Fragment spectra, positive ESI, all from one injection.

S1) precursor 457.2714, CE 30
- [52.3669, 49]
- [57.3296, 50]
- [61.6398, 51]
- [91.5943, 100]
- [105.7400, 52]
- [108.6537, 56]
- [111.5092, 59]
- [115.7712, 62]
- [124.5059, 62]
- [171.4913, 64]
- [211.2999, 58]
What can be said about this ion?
Composition C26H42KO4+; not identified further. This ion alone may not settle the call. tR 26.0 min.

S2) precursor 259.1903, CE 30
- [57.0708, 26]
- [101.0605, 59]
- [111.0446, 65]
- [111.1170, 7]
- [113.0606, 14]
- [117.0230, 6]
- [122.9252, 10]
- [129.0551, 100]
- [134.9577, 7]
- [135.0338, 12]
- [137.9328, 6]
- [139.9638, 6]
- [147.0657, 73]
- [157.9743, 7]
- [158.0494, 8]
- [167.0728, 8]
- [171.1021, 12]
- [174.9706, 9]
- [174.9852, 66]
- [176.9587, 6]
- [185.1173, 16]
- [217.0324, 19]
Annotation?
[M+H]+ of C14H26O4; best candidate, uncertain: dibutyladipate, CCCCOC(=O)CCCCC(=O)OCCCC. Class: Fatty Acyls. Confidence 0.55. tR 25.7 min.
Structure candidates for C14H26O4 [M+H]+, most likely first: dibutyladipate, CCCCOC(=O)CCCCC(=O)OCCCC 0.55; Diisobutyl adipate, CC(C)COC(=O)CCCCC(=O)OCC(C)C 0.19; none of these 0.26
Assigned peaks: 57.0708 = C4H9+; 101.0605 = C5H9O2+; 111.0446 = C6H7O2+; 111.1170 = C8H15+; 113.0606 = C6H9O2+; 129.0551 = C6H9O3+; 147.0657 = C6H11O4+; 171.1021 = C9H15O3+ (loss of C5H12O); 185.1173 = C10H17O3+ (loss of C4H10O)

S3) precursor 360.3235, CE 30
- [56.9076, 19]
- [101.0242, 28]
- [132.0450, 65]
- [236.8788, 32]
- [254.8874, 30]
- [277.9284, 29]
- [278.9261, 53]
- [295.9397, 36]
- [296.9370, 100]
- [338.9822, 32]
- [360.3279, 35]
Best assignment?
Composition C22H43NNaO+; not identified further. This ion alone may not settle the call. Much of the strong signal is not assigned to this ion. tR 25.9 min.

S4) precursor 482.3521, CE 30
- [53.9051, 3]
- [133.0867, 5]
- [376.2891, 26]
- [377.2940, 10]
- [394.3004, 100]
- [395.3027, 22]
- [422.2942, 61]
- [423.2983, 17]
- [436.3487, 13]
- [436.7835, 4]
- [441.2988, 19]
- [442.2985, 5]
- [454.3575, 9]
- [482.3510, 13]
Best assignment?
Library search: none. No confident formula. Precursor loses CH2O2 to 436.3487. tR 25.9 min.

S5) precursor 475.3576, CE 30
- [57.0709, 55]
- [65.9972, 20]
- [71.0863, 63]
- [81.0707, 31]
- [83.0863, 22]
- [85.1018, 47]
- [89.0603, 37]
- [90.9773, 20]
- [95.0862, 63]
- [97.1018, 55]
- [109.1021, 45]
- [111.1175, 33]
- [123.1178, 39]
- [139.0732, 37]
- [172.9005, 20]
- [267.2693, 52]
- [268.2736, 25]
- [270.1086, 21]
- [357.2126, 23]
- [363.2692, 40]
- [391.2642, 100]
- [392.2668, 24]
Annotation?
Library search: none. No confident formula. tR 25.7 min.

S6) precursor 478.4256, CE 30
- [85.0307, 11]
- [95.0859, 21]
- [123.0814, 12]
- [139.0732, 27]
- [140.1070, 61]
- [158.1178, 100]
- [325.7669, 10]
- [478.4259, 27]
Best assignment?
C30H56NO3+; most likely C30H55NO3 as [M+H]+. No structure assigned. Confidence 0.74. tR 25.7 min.
Assigned peaks: 95.0859 = C7H11+; 123.0814 = C8H11O+; 140.1070 = C8H14NO+; 158.1178 = C8H16NO2+; 478.4259 = C30H56NO3+ (precursor)

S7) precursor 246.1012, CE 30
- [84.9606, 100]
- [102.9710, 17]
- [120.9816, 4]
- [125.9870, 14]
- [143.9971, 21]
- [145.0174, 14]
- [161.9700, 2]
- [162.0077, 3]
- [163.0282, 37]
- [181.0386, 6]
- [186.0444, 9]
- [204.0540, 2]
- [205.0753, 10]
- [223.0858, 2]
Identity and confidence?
Reads as calcium adduct ion (CaC9H20NO4+). Confidence 0.85. tR 25.6 min.

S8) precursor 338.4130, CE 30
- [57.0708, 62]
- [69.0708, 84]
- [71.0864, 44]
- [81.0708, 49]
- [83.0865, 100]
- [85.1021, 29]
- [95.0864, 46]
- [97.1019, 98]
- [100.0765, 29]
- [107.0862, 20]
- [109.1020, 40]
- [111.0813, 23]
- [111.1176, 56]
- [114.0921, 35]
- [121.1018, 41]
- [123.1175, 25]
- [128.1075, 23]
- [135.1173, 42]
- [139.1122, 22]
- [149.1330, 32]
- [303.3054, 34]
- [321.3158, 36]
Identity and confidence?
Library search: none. No confident formula. The spectrum may be mixed. tR 25.9 min.

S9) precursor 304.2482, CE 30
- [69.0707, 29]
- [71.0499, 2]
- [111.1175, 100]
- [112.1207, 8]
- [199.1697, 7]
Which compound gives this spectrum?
Likely 2,2,4-Trimethyl-1,3-pentadienol diisobutyrate, CC(C)C(=O)OCC(C)(C)C(OC(=O)C(C)C)C(C)C (C16H30O4, [M+NH4]+). Class: Carboxylic acids and derivatives. Confidence 0.87. tR 25.7 min.
Structure candidates for C16H30O4 [M+NH4]+, most likely first: 2,2,4-Trimethyl-1,3-pentadienol diisobutyrate, CC(C)C(=O)OCC(C)(C)C(OC(=O)C(C)C)C(C)C 0.87; (3-butanoyloxy-2,2,4-trimethylpentyl) butanoate, CCCC(=O)OCC(C)(C)C(OC(=O)CCC)C(C)C 0.04; none of these 0.09
Assigned peaks: 69.0707 = C5H9+; 111.1175 = C8H15+; 199.1697 = C12H23O2+

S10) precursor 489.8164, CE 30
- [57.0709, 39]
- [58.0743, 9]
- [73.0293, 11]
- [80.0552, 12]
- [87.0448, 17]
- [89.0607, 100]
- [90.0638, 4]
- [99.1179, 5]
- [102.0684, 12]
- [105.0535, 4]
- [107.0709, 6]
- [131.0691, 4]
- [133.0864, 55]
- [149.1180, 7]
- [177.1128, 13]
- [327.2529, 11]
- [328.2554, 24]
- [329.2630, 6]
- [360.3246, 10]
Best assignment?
Reads as multiply charged ion. This ion alone may not settle the call. Confidence 0.90. The spectrum may be mixed. tR 25.9 min.

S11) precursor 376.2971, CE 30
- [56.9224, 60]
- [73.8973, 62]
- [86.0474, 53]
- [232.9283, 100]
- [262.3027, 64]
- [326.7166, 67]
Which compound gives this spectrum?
Composition C22H43KNO+; not identified further. This ion alone may not settle the call. Much of the strong signal is not assigned to this ion. tR 25.9 min.

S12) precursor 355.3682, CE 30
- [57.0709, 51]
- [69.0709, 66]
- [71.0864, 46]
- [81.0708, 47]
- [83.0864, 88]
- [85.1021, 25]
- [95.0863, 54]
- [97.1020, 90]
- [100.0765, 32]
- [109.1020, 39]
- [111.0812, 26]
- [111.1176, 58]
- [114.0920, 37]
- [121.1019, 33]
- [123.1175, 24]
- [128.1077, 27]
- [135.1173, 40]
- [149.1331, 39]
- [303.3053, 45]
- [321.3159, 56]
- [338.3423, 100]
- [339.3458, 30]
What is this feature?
Tentatively the lipid FA 22:1 amide (C22H43NO, [M+NH4]+). Confidence 0.85. tR 25.9 min.
Assigned peaks: 57.0709 = C4H9+; 69.0709 = C5H9+; 71.0864 = C5H11+; 81.0708 = C6H9+; 83.0864 = C6H11+; 85.1021 = C6H13+; 95.0863 = C7H11+; 97.1020 = C7H13+; 100.0765 = C5H10NO+; 109.1020 = C8H13+; 111.0812 = C7H11O+; 111.1176 = C8H15+; 114.0920 = C6H12NO+; 121.1019 = C9H13+; 123.1175 = C9H15+; 128.1077 = C7H14NO+; 135.1173 = C10H15+; 149.1331 = C11H17+; 338.3423 = C22H44NO+ (loss of NH3)

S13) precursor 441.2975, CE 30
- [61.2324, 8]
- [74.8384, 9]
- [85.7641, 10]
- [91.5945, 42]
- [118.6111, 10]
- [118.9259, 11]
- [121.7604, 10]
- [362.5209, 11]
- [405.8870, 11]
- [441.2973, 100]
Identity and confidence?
Composition C26H42NaO4+; not identified further. This ion alone may not settle the call. tR 25.8 min.

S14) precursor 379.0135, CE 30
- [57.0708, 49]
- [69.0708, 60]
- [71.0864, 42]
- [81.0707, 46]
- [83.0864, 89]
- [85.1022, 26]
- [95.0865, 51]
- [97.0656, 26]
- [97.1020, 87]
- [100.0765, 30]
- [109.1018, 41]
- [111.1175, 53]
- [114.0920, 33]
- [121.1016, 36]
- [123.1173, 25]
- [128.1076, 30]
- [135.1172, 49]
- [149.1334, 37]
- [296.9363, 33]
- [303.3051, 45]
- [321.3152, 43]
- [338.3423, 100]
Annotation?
Reads as inorganic or metal-containing ion. A better scan would help confirm this. Confidence 0.78. tR 25.9 min.

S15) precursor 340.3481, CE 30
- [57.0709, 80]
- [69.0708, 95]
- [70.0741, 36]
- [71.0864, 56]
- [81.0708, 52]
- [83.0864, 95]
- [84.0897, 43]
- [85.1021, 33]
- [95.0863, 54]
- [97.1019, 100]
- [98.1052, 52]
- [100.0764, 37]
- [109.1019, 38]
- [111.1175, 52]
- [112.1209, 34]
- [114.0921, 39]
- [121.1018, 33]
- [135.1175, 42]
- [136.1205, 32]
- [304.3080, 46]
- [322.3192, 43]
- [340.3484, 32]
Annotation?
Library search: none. No confident formula. tR 26.0 min.

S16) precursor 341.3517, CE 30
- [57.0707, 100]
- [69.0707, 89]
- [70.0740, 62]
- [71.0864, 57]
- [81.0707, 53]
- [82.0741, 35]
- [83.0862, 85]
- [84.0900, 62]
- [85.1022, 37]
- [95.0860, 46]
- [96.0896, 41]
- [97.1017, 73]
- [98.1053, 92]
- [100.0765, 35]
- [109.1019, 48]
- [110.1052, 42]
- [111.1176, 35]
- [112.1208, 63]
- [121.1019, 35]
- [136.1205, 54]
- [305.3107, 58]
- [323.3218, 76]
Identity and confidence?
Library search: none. No confident formula. tR 26.0 min.

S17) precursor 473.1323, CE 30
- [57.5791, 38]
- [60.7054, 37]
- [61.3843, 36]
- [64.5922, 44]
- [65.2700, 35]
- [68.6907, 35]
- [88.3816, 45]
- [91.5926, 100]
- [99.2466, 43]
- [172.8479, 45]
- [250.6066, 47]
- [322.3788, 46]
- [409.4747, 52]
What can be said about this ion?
Composition C21H26KN2O8+; not identified further. This ion alone may not settle the call. Much of the strong signal is not assigned to this ion. tR 25.8 min.

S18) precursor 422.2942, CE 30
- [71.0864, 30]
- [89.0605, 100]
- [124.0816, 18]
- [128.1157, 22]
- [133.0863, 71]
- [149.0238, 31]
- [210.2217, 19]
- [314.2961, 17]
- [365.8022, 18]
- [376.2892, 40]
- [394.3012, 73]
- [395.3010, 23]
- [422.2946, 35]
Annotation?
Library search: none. No confident formula. Precursor loses CO to 394.3012, CH2O2 to 376.2892. tR 25.8 min.

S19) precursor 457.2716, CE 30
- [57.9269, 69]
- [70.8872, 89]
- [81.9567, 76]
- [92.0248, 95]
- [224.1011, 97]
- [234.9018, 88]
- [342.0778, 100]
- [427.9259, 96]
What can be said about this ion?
Composition C26H42KO4+; not identified further. This ion alone may not settle the call. tR 25.7 min.

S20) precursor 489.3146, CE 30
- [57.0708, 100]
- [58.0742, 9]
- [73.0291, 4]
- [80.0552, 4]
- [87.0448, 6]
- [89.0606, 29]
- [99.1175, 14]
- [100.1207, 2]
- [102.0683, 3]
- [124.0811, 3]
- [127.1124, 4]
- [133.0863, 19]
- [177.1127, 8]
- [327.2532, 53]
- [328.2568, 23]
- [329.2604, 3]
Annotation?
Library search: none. No confident formula. The spectrum may be mixed. tR 25.7 min.

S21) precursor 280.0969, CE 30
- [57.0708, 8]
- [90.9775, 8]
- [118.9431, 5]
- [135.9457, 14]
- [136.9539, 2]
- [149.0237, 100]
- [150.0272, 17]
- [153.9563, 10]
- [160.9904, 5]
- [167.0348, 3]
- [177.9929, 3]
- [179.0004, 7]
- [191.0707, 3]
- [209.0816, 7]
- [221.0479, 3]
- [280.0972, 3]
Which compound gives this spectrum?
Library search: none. Tentative formulas, best first: C17H14NO3+ 0.38. tR 25.8 min.

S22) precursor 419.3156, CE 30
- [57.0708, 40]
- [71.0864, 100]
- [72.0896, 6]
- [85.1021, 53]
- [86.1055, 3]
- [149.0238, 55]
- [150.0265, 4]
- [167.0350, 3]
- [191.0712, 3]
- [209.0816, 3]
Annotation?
C26H43O4+; most likely C26H42O4 as [M+H]+. No structure assigned. Class: Benzene and substituted derivatives. Confidence 0.98. tR 25.7 min.
Structure candidates for C26H42O4 [M+H]+, most likely first: Diisononyl phthalate, CC(C)CCCCCCOC(=O)c1ccccc1C(=O)OCCCCCCC(C)C 0.30; Bis(3,5,5-trimethylhexyl) phthalate, CC(CCOC(=O)c1ccccc1C(=O)OCCC(C)CC(C)(C)C)CC(C)(C)C 0.05; bis(2,4-dimethylheptyl) benzene-1,2-dicarboxylate, CCCC(C)CC(C)COC(=O)c1ccccc1C(=O)OCC(C)CC(C)CCC 0.03; none of these 0.62
Assigned peaks: 57.0708 = C4H9+; 71.0864 = C5H11+; 85.1021 = C6H13+; 149.0238 = C8H5O3+

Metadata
Source given for the study: Reticulitermes speratus
Instrument: Q Exactive
This injection: tissue: Worker midgut content; organism: Reticulitermes speratus; isolate: WMC_MT552
Repository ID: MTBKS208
